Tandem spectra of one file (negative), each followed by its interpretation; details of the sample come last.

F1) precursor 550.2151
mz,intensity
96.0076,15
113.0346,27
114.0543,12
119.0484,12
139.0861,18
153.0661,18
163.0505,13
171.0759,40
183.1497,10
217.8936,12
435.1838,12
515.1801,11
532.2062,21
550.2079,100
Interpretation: Tentatively CC(NC(=O)C(N)CC(=O)O)C(=O)NC(Cc1ccc(O)cc1)C(=O)N1CCCC1C(=O)NC(CO)C(=O)O or a related isomer (C24H33N5O10, [M-H]-). Eluted at 6.4 min. CE 40.
Possible structures for C24H33N5O10 [M-H]- (probability): 0.21 CC(NC(=O)C(N)CC(=O)O)C(=O)NC(Cc1ccc(O)cc1)C(=O)N1CCCC1C(=O)NC(CO)C(=O)O; 0.79 something else
Assigned peaks: 96.0076 C4H2NO2-; 113.0346 C4H5N2O2-; 114.0543 C5H8NO2-; 119.0484 C8H7O-; 139.0861 C7H11N2O-; 153.0661 C7H9N2O2-; 163.0505 C8H7N2O2-; 171.0759 C7H11N2O3-; 183.1497 C10H19N2O-; 435.1838 C20H27N4O7-; 550.2079 C24H32N5O10- (precursor)

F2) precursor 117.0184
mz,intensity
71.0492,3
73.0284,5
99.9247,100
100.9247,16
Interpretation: The ion is C4H5O4-. The spectrum may be mixed. Eluted at 6.5 min. CE 40.

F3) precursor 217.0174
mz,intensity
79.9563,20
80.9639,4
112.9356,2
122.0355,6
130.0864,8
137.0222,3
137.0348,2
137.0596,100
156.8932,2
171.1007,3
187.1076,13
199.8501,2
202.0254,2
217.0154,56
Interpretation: Ion C8H9O5S-, likely [M-H]- of C8H10O5S; structure open. Likely class: Organic sulfuric acids and derivatives. Eluted at 6.5 min. CE 40.
Possible structures for C8H10O5S [M-H]- (probability): 0.21 2-methoxy-4-methylphenol sulfate, COc1cc(C)ccc1OS(=O)(=O)O; 0.79 something else
Assigned peaks: 137.0596 C8H9O2- (loss of SO3); 217.0154 C8H9O5S- (precursor)

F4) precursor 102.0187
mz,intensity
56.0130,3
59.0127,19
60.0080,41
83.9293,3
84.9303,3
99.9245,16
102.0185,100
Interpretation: Best ion formula, uncertain: C3H4NO3-. The spectrum may be mixed. Eluted at 6.4 min. CE 40.
Assigned peaks: 56.0130 C2H2NO- (loss of CH2O2); 59.0127 C2H3O2- (loss of HNCO); 60.0080 CH2NO2- (loss of C2H2O); 102.0185 C3H4NO3- (precursor)

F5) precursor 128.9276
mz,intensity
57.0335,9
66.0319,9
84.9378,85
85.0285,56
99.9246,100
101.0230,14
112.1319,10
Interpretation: Precursor loses CO2 to 84.9378. No confident formula. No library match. The spectrum may be mixed. Eluted at 6.4 min. CE 40.

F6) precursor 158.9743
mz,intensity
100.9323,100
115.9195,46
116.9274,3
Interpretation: Likely inorganic or metal-containing ion. Eluted at 6.4 min. CE 40.

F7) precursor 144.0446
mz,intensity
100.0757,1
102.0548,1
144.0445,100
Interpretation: Ion C9H6NO-, likely [M-H]- of C9H7NO; structure open. Eluted at 6.4 min. CE 40.

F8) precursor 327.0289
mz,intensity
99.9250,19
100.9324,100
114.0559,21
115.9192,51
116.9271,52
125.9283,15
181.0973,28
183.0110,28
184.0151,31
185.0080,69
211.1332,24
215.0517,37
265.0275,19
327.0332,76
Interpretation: Low-mass fragments fit 114.0559 C5H8NO2-. No confident formula. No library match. The spectrum may be mixed. Eluted at 6.4 min. CE 40.

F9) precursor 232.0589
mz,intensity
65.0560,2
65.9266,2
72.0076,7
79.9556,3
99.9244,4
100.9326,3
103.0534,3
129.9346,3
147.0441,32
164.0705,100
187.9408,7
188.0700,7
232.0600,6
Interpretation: [M-H+HCOONa]- of C9H11NO2, probably Phenylalanine, NC(Cc1ccccc1)C(=O)O. Another ion of the same compound would help confirm this. Eluted at 6.5 min. CE 40.
Assigned peaks: 72.0076 C2H2NO2-; 147.0441 C9H7O2- (loss of CH4NNaO2); 164.0705 C9H10NO2- (loss of CHNaO2)

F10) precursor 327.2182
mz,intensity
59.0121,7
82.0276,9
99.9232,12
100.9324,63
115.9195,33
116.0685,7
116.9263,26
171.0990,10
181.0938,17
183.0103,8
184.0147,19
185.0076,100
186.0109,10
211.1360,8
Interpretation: Best ion formula, uncertain: C18H31O5-. This spectrum alone may not be enough to confirm it. The spectrum may be mixed. Eluted at 6.4 min. CE 40.

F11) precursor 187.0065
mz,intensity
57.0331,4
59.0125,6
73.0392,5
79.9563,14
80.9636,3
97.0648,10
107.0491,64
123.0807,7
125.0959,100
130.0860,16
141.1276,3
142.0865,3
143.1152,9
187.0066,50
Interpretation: Ion C7H7O4S-, likely [M-H]- of C7H8O4S; structure open. The spectrum may be mixed. Eluted at 6.5 min. CE 40.

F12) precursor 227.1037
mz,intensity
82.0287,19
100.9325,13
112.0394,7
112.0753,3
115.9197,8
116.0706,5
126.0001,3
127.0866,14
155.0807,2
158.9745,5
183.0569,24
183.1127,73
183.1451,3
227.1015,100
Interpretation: [M-H]- of C10H16N2O4; probably Pyroglutamylvaline, CC(C)C(NC(=O)C1CCC(=O)N1)C(=O)O or a near isomer. Eluted at 6.3 min. CE 40.
Possible structures for C10H16N2O4 [M-H]- (probability): 0.74 Pyroglutamylvaline, CC(C)C(NC(=O)C1CCC(=O)N1)C(=O)O; 0.04 2-[(5-oxopyrrolidine-2-carbonyl)amino]pentanoic acid, CCCC(NC(=O)C1CCC(=O)N1)C(=O)O; 0.22 something else
Assigned peaks: 82.0287 C4H4NO-; 112.0394 C5H6NO2-; 116.0706 C5H10NO2-; 127.0866 C6H11N2O-; 183.1127 C9H15N2O2- (loss of CO2); 227.1015 C10H15N2O4- (precursor)

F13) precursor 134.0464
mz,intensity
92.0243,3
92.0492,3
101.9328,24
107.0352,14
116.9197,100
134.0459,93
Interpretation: The ion is C5H4N5-. Some main peaks are unassigned, so the spectrum may be mixed. The spectrum may be mixed. Eluted at 6.4 min. CE 40.

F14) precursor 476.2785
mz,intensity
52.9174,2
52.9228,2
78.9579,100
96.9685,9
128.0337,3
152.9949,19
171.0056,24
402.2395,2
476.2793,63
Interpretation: Candidate ion formulas, none certain: C23H43NO7P- (87% of fragment height). Top candidate: [M-H]- of C23H44NO7P. Assuming C23H43NO7P-: fragment formulas: 171.0056 C3H8O6P-, 152.9949 C3H6O5P-, 96.9685 H2O4P-, 78.9579 O3P-. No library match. Eluted at 6.5 min. CE 40.

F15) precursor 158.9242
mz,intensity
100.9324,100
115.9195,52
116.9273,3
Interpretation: Likely inorganic or metal-containing ion. The spectrum may be mixed. Eluted at 6.4 min. CE 40.
